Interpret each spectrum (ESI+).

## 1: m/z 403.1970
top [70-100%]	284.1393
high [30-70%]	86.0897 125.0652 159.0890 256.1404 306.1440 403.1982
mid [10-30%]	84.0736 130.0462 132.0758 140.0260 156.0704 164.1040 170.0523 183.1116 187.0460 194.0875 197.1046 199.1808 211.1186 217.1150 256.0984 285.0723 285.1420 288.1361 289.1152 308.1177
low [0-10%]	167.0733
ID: Tentative composition C20H27N4O5+. Confidence 0.74. tR 109 s.
Fragment ions: 132.0758 C4H10N3O2+; 183.1116 C9H15N2O2+; 187.0460 C5H7N4O4+; 197.1046 C10H15NO3+•; 211.1186 C9H15N4O2+; 256.0984 C18H12N2+•; 256.1404 C12H20N2O4+•; 284.1393 C16H18N3O2+; 285.0723 C14H11N3O4+•; 289.1152 C15H17N2O4+; 306.1440 C15H20N3O4+; 403.1982 precursor
Ranked candidates for C20H26N4O5 [M+H]+: CC(O)C(NC(=O)C(Cc1c[nH]c2ccccc12)NC(=O)C1CCCN1)C(=O)O: 0.31; CC(O)C(NC(=O)C1CCCN1C(=O)C(N)Cc1c[nH]c2ccccc12)C(=O)O: 0.20; other: 0.49

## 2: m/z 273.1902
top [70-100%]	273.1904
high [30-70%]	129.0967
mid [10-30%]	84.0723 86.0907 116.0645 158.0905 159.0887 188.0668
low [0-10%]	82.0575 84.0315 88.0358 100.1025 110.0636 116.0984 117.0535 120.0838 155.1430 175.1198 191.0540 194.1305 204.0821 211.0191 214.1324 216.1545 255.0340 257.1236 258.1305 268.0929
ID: Tentative composition C12H25N4O3+. A better scan would help confirm this. Some main peaks are unassigned, so the spectrum may be mixed. tR 123 s.

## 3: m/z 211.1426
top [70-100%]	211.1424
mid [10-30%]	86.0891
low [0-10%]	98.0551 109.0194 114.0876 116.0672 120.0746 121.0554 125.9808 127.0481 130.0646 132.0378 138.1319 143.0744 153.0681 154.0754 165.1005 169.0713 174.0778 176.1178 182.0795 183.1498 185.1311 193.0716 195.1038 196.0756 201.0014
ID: Tentative composition C11H19N2O2+. A better scan would help confirm this. tR 108 s.

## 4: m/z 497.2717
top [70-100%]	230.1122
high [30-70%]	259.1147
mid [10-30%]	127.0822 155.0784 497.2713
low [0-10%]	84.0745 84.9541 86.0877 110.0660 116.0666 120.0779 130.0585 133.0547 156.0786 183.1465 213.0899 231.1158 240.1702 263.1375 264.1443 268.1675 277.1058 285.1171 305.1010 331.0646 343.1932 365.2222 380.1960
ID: Ion C22H37N6O7+, likely [M+H]+ of C22H36N6O7; structure open. Class: Polypeptides. A better scan would help confirm this. Confidence 0.89. tR 117 s.
Fragment ions: 155.0784 C5H9N5O+•; 230.1122 C9H16N3O4+; 259.1147 C8H15N6O4+; 263.1375 C14H19N2O3+; 343.1932 C10H27N6O7+; 497.2713 precursor
Ranked candidates for C22H36N6O7 [M+H]+: CCC(C)C(NC(=O)C1CCCN1C(=O)CN)C(=O)N1CCCC1C(=O)NC(CC(N)=O)C(=O)O: 0.19; CCC(C)C(NC(=O)CNC(=O)C1CCCN1)C(=O)N1CCCC1C(=O)NC(CC(N)=O)C(=O)O (in silico): 0.03; other: 0.78

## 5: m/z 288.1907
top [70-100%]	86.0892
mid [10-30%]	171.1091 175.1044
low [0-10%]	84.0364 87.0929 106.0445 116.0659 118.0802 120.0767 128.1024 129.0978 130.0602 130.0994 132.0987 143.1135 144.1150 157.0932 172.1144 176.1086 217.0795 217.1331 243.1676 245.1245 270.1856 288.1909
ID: Tentative composition C13H26N3O4+. A better scan would help confirm this. Some main peaks are unassigned, so the spectrum may be mixed. tR 123 s.

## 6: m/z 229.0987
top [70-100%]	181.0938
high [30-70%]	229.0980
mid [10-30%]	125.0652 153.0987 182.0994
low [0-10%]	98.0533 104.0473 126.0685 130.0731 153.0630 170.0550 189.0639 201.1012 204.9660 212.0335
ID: Tentative composition C10H17N2O2S+. The call may need more than this one scan. Some main peaks are unassigned, so the spectrum may be mixed. tR 109 s.

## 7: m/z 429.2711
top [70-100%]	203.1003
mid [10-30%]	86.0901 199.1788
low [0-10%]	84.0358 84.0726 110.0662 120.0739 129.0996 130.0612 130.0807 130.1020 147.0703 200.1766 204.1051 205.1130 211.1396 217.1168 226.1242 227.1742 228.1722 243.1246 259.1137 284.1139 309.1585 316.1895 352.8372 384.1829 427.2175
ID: Tentative composition C20H37N4O6+. A better scan would help confirm this. tR 119 s.

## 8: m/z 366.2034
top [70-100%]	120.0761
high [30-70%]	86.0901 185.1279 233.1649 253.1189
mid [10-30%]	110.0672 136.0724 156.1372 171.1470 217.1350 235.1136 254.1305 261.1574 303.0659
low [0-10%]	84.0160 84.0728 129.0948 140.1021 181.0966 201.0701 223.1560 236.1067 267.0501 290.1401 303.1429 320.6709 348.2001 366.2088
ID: Tentative composition C18H28N3O5+. The call may need more than this one scan. Confidence 0.61. tR 115 s.
Fragment ions: 120.0761 C3H10N3O2+; 156.1372 C9H18NO+; 181.0966 C9H13N2O2+; 185.1279 C9H17N2O2+; 201.0701 C16H9+; 233.1649 C14H21N2O+; 236.1067 C16H14NO+; 253.1189 C12H17N2O4+; 254.1305 C17H18O2+•; 261.1574 C15H21N2O2+; 290.1401 C16H20NO4+

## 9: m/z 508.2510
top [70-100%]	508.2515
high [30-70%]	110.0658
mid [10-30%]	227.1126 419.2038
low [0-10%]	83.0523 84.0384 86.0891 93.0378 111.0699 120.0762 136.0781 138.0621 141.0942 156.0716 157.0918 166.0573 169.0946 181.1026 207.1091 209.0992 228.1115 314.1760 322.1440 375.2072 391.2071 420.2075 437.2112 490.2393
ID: Tentative composition C22H34N7O7+. A better scan would help confirm this. tR 123 s.

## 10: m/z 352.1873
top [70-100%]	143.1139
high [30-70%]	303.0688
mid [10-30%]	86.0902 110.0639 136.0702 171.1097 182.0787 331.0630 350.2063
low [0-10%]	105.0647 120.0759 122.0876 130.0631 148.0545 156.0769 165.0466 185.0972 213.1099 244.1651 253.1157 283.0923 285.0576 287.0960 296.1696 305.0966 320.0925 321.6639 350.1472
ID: Ion C17H26N3O5+, likely [M+H]+ of C17H25N3O5; structure open. Some main peaks are unassigned, so the spectrum may be mixed. tR 114 s.

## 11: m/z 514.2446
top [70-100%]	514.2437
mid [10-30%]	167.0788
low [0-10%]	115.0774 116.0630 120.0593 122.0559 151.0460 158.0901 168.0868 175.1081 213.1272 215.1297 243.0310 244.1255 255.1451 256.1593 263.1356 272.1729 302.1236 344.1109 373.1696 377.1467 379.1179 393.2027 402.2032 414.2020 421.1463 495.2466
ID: Tentative composition C21H36N7O6S+. A better scan would help confirm this. Confidence 0.63. tR 106 s.
Fragment ions: 120.0593 C3H10N3S+; 175.1081 C7H15N2O3+; 213.1272 C15H17O+; 244.1255 C5H18N5O6+; 255.1451 C11H19N4O3+; 344.1109 C11H18N7O4S+; 414.2020 C19H32N3O5S+; 514.2437 precursor

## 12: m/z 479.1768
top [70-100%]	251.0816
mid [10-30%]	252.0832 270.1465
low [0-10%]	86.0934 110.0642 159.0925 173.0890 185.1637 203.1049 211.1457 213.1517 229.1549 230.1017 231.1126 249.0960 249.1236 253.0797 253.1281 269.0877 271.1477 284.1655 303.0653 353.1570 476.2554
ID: Tentative composition C20H32N4NaO4S2+. Another ion of the same compound would help confirm this. Confidence 0.62. tR 111 s.

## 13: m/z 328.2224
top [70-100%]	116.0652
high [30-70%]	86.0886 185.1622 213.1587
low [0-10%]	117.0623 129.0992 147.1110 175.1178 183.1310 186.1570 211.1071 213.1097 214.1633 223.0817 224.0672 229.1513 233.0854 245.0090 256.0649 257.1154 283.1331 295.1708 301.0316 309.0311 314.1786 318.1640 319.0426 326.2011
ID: Ion formula C16H30N3O4+; adduct and structure open. A better scan would help confirm this. Some main peaks are unassigned, so the spectrum may be mixed. tR 109 s.

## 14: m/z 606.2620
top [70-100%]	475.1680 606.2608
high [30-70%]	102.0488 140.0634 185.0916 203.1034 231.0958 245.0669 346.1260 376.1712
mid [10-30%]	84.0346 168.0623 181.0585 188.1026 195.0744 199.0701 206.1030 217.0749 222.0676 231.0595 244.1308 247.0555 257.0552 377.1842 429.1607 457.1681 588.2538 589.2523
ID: Ion C24H40N5O13+, likely [M+H]+ of C24H39N5O13; structure open. A better scan would help confirm this. Confidence 0.89. tR 110 s.
Fragment ions: 185.0916 C8H13N2O3+; 188.1026 C7H14N3O3+; 199.0701 C8H11N2O4+; 203.1034 C8H15N2O4+; 217.0749 C15H9N2+; 222.0676 C15H10O2+•; 231.0595 C8H11N2O6+; 231.0958 C9H15N2O5+; 245.0669 C11H9N4O3+; 247.0555 C8H11N2O7+; 257.0552 C13H9N2O4+; 346.1260 C13H20N3O8+; 376.1712 C15H26N3O8+; 588.2538 C24H38N5O12+; 606.2608 precursor

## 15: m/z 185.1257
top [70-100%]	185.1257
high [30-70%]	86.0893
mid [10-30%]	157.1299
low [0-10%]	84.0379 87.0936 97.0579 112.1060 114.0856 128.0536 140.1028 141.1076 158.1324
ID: Neutral losses: CO to 157.1299, CH3NO to 140.1028. Formula: undetermined. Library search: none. tR 116 s.

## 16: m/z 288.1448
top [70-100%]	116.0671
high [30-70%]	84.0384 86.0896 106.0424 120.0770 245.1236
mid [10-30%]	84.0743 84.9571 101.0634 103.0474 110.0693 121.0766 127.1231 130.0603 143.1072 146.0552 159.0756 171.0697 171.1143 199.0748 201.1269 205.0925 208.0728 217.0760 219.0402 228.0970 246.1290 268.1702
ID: Low-mass fragments fit 143.1072 C8H15O2+, 127.1231 C7H15N2+. Formula: undetermined. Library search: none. tR 115 s.

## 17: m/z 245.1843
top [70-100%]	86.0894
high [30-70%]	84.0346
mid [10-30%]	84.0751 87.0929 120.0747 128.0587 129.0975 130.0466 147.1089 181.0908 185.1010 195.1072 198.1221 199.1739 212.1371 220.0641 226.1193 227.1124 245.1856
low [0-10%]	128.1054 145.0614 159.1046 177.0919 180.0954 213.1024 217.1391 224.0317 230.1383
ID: Ion formula C12H25N2O3+; adduct and structure open. A better scan would help confirm this. Some main peaks are unassigned, so the spectrum may be mixed. tR 110 s.

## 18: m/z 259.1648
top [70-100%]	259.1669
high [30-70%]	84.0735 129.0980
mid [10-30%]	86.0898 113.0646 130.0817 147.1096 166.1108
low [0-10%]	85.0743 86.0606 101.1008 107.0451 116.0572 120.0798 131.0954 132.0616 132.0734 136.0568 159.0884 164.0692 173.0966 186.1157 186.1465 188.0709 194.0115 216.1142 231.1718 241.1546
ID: Neutral losses: H2O to 241.1546. Low-mass fragments fit 86.0606 C4H8NO+. Formula: undetermined. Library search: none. tR 115 s.

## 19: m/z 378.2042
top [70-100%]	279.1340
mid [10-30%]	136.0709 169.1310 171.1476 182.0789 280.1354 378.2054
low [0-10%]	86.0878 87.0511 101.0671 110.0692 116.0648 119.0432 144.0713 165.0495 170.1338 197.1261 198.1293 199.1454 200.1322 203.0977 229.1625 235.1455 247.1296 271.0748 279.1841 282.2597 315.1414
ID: Tentative composition C19H28N3O5+. A better scan would help confirm this. Confidence 0.71. tR 107 s.
Fragment ions: 136.0709 C3H10N3O3+; 171.1476 C9H19N2O+; 279.1340 C14H19N2O4+; 378.2054 precursor
Ranked candidates for C19H27N3O5 [M+H]+: Val-Tyr-Pro, CC(C)C(N)C(=O)NC(Cc1ccc(O)cc1)C(=O)N1CCCC1C(=O)O: 0.13; Tyr-Val-Pro, CC(C)C(NC(=O)C(N)Cc1ccc(O)cc1)C(=O)N1CCCC1C(=O)O: 0.06; other: 0.81

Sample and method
Species named by the depositors: Homo sapiens
Instrument: maXis
Sample metadata: strain: Pseudomonas sp. HPB0071; extract: SPE, 100% methanol elution; medium: tryptic soy broth; method: C18 reverse phase, positive ESI, maXis Impact HD; setting: aerobic; material: culture supernatant
Study: HMP cultures full set
Accession: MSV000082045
